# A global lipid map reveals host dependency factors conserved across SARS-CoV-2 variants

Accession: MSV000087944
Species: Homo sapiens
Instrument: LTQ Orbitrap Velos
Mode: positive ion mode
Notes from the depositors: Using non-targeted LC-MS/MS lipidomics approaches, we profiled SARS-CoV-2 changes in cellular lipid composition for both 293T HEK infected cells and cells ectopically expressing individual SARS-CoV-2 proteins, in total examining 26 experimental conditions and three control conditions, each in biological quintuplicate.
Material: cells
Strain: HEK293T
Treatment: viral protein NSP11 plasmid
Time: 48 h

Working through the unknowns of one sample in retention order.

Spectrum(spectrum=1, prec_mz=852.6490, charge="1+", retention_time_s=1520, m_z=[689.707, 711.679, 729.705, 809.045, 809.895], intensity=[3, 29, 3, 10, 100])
The ion is C47H92NNaO8P+. This scan alone may not settle the call. Much of the strong signal is not assigned to this ion.

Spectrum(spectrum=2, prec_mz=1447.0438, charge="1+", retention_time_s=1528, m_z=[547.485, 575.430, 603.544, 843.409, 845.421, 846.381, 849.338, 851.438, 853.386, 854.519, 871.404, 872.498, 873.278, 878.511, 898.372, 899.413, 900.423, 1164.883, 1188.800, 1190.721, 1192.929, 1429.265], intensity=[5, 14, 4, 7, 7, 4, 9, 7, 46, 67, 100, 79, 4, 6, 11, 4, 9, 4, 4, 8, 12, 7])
Tentative composition C79H150NO17P2+. Much of the strong signal is not assigned to this ion.

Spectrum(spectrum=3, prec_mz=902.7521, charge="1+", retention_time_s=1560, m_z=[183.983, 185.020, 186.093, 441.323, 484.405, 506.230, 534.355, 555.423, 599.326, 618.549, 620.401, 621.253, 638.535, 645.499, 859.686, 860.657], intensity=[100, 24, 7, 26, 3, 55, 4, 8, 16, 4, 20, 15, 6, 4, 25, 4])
Tentative composition C52H103NO8P+. The selected precursor is its M+2 isotope peak.

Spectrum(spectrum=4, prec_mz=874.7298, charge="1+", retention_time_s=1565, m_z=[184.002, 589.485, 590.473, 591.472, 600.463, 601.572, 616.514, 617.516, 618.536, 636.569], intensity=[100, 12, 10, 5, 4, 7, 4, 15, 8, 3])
Tentative composition C50H101NO8P+. This scan alone may not settle the call.
Annotated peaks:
- 601.572 = C37H78O3P+
- 184.002 = C3H7NO6P+

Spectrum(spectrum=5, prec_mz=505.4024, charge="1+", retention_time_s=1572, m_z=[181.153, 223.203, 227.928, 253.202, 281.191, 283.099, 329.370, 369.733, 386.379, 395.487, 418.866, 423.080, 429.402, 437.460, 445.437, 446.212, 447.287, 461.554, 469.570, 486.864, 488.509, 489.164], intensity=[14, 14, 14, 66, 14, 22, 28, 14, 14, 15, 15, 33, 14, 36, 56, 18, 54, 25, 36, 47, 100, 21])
Tentative composition C30H53N2O4+. This scan alone may not settle the call. Much of the strong signal is not assigned to this ion.

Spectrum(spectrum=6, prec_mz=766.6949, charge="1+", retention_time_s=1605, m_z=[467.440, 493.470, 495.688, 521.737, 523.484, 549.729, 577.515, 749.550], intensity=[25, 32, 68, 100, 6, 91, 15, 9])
The ion is C47H92NO6+. This scan alone may not settle the call. Much of the strong signal is not assigned to this ion.

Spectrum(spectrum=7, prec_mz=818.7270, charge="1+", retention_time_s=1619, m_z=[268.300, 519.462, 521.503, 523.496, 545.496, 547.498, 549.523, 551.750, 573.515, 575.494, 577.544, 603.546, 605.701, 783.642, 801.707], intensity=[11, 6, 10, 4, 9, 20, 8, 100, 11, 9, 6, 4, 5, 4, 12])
Tentative composition C51H96NO6+. Much of the strong signal is not assigned to this ion.

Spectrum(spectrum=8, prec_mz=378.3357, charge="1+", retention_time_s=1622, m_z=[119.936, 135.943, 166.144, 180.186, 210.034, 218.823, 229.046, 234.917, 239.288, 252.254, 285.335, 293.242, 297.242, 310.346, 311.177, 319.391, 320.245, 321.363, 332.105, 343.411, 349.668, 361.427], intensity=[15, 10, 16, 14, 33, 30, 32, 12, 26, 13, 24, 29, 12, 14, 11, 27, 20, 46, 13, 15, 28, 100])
Tentative composition C22H45NNaO2+. Another ion of the same compound would help confirm this. Much of the strong signal is not assigned to this ion.
